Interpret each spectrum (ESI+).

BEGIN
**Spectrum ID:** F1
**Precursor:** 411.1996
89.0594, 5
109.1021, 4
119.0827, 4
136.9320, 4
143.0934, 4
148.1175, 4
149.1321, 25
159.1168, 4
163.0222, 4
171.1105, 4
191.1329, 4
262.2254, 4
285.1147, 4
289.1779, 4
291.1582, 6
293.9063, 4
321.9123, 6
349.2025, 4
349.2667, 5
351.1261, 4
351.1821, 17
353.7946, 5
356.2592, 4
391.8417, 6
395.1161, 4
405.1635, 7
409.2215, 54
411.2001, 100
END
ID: The ion is C19H32NaO8+. A better scan would help confirm this. tR 309 s.

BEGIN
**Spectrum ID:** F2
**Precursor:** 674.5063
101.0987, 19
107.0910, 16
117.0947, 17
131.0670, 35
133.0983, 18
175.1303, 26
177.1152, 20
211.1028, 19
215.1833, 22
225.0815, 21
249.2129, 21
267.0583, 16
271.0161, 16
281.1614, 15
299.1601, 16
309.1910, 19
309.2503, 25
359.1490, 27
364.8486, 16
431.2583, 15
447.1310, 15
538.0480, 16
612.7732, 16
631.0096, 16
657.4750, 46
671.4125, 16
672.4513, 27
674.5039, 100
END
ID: The ion is C33H72NO12+. A better scan would help confirm this. Some main peaks are unassigned, so the spectrum may be mixed. tR 318 s.

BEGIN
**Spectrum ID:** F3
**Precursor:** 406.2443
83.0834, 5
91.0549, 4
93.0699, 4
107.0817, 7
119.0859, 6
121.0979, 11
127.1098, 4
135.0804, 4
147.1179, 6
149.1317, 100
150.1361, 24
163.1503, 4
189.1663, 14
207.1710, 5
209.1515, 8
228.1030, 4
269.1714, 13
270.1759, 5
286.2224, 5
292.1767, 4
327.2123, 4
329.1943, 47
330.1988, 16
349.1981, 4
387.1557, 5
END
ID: Best ion formula, uncertain: C19H36NO8+. A better scan would help confirm this. tR 312 s.
Fragment ions: 329.1943 C17H29O6+ (loss of C2H7NO2); 292.1767 C13H26NO6+ (loss of C6H10O2); 149.1317 C11H17+; 135.0804 C9H11O+; 119.0859 C9H11+; 93.0699 C7H9+; 91.0549 C7H7+

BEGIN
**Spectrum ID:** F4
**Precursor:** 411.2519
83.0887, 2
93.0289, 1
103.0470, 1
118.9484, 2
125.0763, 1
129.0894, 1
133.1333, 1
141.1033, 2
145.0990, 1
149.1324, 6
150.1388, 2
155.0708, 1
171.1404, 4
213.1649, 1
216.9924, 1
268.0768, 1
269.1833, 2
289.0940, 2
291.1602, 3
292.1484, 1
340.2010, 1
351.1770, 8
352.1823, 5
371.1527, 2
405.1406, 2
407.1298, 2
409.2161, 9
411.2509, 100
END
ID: Best ion formula, uncertain: C24H36NaO4+. A better scan would help confirm this. tR 308 s.

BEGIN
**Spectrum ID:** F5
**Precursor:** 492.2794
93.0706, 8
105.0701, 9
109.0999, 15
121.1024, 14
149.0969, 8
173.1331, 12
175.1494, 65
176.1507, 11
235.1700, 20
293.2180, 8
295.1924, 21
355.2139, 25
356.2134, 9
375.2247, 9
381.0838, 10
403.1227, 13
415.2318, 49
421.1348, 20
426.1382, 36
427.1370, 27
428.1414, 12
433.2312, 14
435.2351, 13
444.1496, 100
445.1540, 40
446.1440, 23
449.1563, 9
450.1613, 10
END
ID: Best ion formula, uncertain: C23H42NO10+. A better scan would help confirm this. Some main peaks are unassigned, so the spectrum may be mixed. tR 319 s.

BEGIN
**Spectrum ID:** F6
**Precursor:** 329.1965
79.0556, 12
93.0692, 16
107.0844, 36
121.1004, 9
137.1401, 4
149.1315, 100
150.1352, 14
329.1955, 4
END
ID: The ion is C17H29O6+. A better scan would help confirm this. tR 313 s.
Fragment ions: 329.1955 C17H29O6+ (precursor); 149.1315 C11H17+ (loss of C6H12O6); 121.1004 C9H13+; 107.0844 C8H11+; 93.0692 C7H9+

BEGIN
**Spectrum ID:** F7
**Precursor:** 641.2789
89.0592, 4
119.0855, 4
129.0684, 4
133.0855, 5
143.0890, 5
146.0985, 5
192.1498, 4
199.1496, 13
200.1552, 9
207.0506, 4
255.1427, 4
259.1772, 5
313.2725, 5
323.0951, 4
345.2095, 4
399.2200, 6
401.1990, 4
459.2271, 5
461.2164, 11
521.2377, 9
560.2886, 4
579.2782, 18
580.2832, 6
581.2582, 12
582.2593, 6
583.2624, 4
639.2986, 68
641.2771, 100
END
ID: Precursor loses C2H4O2 to 581.2582, C6H12O6 to 461.2164. Fragments with one fitting formula: 119.0855 C9H11+, 89.0592 C4H9O2+. Formula: undetermined. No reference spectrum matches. tR 317 s.

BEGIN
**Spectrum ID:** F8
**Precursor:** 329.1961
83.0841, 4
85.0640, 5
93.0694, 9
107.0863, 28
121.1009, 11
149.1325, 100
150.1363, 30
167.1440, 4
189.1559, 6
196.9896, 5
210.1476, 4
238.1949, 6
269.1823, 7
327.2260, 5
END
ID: C17H29O6+; most likely C17H28O6 as [M+H]+. No structure assigned. A better scan would help confirm this. tR 315 s.
Fragment ions: 149.1325 C11H17+ (loss of C6H12O6); 121.1009 C9H13+; 107.0863 C8H11+; 93.0694 C7H9+; 85.0640 C5H9O+

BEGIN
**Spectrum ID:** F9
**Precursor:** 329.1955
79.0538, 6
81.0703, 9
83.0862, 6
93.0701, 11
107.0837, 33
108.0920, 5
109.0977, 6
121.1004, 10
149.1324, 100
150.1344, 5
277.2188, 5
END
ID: C17H29O6+; most likely C17H28O6 as [M+H]+. No structure assigned. Likely class: Carboxylic acids and derivatives. tR 314 s.
Fragment ions: 149.1324 C11H17+ (loss of C6H12O6); 121.1004 C9H13+; 93.0701 C7H9+; 83.0862 C6H11+; 81.0703 C6H9+; 79.0538 C6H7+

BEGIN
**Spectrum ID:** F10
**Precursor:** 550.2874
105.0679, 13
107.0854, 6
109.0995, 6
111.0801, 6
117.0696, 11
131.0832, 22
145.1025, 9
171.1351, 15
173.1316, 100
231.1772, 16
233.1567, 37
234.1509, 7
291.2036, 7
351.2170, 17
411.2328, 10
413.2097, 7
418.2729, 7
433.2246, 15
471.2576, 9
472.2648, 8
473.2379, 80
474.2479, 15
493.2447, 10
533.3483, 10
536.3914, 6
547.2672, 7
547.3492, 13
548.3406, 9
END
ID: Best ion formula, uncertain: C25H44NO12+. A better scan would help confirm this. tR 305 s.
Fragment ions: 474.2479 C23H38O10+•; 473.2379 C23H37O10+ (loss of C2H7NO2); 471.2576 C24H39O9+ (loss of CH5NO3); 433.2246 C17H37O12+ (loss of C8H7N); 351.2170 C20H31O5+ (loss of C5H13NO7); 173.1316 C13H17+; 117.0696 C9H9+; 111.0801 C7H11O+; 107.0854 C8H11+

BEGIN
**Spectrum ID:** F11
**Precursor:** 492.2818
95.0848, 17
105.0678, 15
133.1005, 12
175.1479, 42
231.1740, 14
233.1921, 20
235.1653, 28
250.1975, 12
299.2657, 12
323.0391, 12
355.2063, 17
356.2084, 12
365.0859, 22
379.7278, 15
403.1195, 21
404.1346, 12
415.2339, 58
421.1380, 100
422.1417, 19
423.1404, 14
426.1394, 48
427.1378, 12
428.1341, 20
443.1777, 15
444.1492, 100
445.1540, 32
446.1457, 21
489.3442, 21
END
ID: Best ion formula, uncertain: C23H42NO10+. A better scan would help confirm this. Some main peaks are unassigned, so the spectrum may be mixed. tR 318 s.

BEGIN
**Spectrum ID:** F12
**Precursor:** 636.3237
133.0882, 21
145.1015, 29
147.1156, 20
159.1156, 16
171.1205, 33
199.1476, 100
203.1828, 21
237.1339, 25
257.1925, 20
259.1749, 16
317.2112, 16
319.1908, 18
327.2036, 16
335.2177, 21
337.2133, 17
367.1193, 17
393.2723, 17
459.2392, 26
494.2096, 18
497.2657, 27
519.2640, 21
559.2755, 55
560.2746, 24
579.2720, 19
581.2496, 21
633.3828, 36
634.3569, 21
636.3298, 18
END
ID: Fragments with one fitting formula: 145.1015 C11H13+. Formula: undetermined. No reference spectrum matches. tR 317 s.

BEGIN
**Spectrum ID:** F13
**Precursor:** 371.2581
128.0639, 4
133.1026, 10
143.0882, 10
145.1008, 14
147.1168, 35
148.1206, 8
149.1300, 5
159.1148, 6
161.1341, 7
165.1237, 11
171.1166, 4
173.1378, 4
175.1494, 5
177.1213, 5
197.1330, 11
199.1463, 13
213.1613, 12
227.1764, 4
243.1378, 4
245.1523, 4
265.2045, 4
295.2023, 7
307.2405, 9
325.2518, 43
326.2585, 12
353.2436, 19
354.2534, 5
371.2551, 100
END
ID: The ion is C24H35O3+. A better scan would help confirm this. tR 308 s.
Fragment ions: 371.2551 C24H35O3+ (precursor); 354.2534 C24H34O2+•; 326.2585 C23H34O+•; 325.2518 C23H33O+ (loss of CH2O2); 307.2405 C23H31+ (loss of CH2O2 + H2O); 245.1523 C16H21O2+ (loss of C8H14O); 243.1378 C16H19O2+ (loss of C8H16O); 197.1330 C15H17+ (loss of C9H18O3); 171.1166 C13H15+; 147.1168 C11H15+; 145.1008 C11H13+

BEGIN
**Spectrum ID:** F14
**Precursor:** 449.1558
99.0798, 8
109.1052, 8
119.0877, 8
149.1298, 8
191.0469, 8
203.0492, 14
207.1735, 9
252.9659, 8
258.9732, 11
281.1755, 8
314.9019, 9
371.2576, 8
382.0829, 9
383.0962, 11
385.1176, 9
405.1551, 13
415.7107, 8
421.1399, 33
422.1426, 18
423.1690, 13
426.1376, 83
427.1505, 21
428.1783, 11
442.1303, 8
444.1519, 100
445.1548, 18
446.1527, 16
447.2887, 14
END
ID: Precursor loses HCN to 422.1426. Formula: undetermined. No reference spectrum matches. tR 309 s.

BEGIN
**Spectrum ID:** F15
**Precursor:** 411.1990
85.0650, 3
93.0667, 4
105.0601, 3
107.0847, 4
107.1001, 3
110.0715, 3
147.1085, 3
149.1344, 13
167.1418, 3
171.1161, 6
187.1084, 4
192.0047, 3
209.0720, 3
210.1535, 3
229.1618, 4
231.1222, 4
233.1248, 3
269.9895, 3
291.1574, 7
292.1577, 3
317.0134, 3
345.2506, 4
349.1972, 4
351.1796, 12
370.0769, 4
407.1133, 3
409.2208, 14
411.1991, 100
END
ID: Best ion formula, uncertain: C19H32NaO8+. tR 306 s.

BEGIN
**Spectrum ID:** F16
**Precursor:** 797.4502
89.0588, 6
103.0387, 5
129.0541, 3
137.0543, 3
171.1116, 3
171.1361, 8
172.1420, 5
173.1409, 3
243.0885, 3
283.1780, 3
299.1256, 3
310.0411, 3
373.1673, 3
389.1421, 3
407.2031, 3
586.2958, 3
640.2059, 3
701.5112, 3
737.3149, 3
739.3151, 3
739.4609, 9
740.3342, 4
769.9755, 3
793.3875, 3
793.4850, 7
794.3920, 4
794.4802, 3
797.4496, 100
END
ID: The ion is C36H70NaO17+. This ion alone may not settle the call. tR 305 s.

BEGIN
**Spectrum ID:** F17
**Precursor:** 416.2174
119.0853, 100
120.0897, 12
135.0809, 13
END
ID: Fragments with one fitting formula: 135.0809 C9H11O+, 119.0853 C9H11+. Formula: undetermined. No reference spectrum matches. tR 310 s.

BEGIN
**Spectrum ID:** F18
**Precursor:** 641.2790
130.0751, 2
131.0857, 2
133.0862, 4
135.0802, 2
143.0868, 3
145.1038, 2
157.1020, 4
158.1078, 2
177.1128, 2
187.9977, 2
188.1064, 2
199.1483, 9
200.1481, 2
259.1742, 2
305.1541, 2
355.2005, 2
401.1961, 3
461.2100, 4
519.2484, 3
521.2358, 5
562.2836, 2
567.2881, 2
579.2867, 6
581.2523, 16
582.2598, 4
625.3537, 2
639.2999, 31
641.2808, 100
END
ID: Fragments with one fitting formula: 133.0862 C6H13O3+, 131.0857 C10H11+. Formula: undetermined. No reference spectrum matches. tR 316 s.

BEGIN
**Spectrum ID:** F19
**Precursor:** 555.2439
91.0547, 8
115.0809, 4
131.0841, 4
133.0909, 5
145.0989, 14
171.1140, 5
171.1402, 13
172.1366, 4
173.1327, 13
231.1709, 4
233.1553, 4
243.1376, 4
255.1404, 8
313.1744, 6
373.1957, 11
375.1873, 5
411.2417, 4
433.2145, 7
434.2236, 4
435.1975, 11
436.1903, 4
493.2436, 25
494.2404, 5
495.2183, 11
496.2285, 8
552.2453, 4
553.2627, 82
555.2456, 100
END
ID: Fragments with one fitting formula: 173.1327 C13H17+, 91.0547 C7H7+. Formula: undetermined. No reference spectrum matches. tR 306 s.

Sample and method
Source: Homo sapiens
Instrument: maXis
Study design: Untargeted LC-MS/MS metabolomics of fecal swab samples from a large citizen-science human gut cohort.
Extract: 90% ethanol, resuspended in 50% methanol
Material: feces
Clinical group: healthy
Title: AmericanGut3K dataset
